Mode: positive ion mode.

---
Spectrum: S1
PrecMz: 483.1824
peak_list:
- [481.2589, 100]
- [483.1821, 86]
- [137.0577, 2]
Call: Composition C21H32NaO11+; not identified further. This ion alone may not settle the call. tR 2.6 min.

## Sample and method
Sample origin: Homo sapiens
Acquired on: maXis
Preparation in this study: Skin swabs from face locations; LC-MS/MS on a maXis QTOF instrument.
Run details: time: day 1, 0 hours after first use; material: facial skin swab; treatment: Colgate facial cleanser
Title: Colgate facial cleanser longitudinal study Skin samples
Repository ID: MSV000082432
